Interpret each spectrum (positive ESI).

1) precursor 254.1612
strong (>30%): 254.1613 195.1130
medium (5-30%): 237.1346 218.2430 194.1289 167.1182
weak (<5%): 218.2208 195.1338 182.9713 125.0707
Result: Tentatively Verpacamide A, NC(N)=NCCCC1NC(=O)C2CCCN2C1=O or a related isomer (C11H19N5O2, [M+H]+). Likely class: Carboxylic acids and derivatives. RT 0.8 min.
Chance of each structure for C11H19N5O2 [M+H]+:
  Verpacamide A, NC(N)=NCCCC1NC(=O)C2CCCN2C1=O, p=59%
  not listed, p=41%

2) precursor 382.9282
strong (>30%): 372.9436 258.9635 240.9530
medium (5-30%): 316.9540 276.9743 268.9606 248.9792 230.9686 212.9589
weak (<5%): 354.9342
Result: Likely inorganic or metal-containing ion. RT 0.6 min.

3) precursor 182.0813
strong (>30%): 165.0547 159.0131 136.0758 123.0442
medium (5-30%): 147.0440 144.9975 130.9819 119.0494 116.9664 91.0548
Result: Losses from the precursor: NH3 to 165.0547, H2O + NH3 to 147.0440, CH2O2 to 136.0758. Likely Tyrosine, NC(Cc1ccc(O)cc1)C(=O)O (C9H11NO3, [M+H]+). Likely class: Carboxylic acids and derivatives. RT 0.8 min.
Chance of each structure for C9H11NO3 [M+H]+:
  Tyrosine, NC(Cc1ccc(O)cc1)C(=O)O, p=87%
  not listed, p=13%

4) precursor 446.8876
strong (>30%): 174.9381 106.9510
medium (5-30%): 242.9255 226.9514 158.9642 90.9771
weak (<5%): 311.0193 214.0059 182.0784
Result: Likely inorganic or metal-containing ion. RT 0.6 min.

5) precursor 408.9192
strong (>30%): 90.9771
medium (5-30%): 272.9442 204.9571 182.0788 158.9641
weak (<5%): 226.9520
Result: Likely inorganic or metal-containing ion. RT 0.6 min.

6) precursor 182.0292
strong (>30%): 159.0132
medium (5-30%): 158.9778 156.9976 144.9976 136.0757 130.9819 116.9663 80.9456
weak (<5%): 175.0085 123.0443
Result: Likely inorganic or metal-containing ion. A better scan would help confirm this. RT 0.8 min.

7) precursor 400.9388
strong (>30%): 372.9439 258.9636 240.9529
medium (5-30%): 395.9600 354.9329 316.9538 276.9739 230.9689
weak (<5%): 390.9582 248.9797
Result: Likely inorganic or metal-containing ion. RT 0.5 min.

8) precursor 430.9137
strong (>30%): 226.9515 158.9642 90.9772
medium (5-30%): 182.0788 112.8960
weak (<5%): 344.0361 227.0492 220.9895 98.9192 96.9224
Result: Likely salt cluster ion: C6H6O12Na7+. RT 0.6 min.

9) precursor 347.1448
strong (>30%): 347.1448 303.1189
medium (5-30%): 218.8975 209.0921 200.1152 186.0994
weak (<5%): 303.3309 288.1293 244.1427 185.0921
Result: Losses from the precursor: C6H10O5 to 185.0921. Likely Porphyra-334, COC1=C(NC(C(=O)O)C(C)O)CC(O)(CO)CC1=NCC(=O)O (C14H22N2O8, [M+H]+). Likely class: Carboxylic acids and derivatives. RT 0.8 min.
Chance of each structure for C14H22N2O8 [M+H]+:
  Porphyra-334, COC1=C(NC(C(=O)O)C(C)O)CC(O)(CO)CC1=NCC(=O)O, p=73%
  not listed, p=27%

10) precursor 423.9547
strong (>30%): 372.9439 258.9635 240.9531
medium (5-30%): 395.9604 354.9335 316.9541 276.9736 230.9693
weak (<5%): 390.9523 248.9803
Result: Likely inorganic or metal-containing ion. RT 0.5 min.

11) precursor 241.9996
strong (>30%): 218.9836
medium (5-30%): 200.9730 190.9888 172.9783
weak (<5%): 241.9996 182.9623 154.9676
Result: Likely inorganic or metal-containing ion. RT 0.5 min.

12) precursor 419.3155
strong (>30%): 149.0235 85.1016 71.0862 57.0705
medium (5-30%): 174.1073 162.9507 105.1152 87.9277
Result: Ion C26H43O4+, likely [M+H]+ of C26H42O4; structure open. Likely class: Benzene and substituted derivatives. RT 0.7 min.
Chance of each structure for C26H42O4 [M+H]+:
  Diisononyl phthalate, CC(C)CCCCCCOC(=O)c1ccccc1C(=O)OCCCCCCC(C)C, p=30%
  Bis(3,5,5-trimethylhexyl) phthalate, CC(CCOC(=O)c1ccccc1C(=O)OCCC(C)CC(C)(C)C)CC(C)(C)C, p=5%
  bis(2,4-dimethylheptyl) benzene-1,2-dicarboxylate, CCCC(C)CC(C)COC(=O)c1ccccc1C(=O)OCC(C)CC(C)CCC, p=3%
  not listed, p=62%

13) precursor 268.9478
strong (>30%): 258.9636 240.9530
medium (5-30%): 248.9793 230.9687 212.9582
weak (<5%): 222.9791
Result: Likely inorganic or metal-containing ion. RT 0.6 min.

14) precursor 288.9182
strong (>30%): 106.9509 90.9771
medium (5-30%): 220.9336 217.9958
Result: Likely inorganic or metal-containing ion. RT 0.6 min.

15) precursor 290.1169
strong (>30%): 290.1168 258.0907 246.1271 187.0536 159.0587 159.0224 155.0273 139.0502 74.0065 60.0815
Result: Losses from the precursor: CH4O to 258.0907, CO2 to 246.1271. Ion formula probably C11H20N3O4S+. This ion alone may not settle the call. RT 0.8 min.

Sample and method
Source given for the study: environmental samples
Mass spectrometer: Q Exactive HF
Study design: Non-targeted LC-MS/MS of dissolved organic matter from kelp forest seawater (solid phase extracts) and of algal extracts from two sites. Water was sampled at benthos and mid-water positions along a series of numbered positions.
Preparation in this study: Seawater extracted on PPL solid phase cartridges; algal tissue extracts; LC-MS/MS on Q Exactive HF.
Material: algal tissue extract
Setting: kelp forest site 2
Title: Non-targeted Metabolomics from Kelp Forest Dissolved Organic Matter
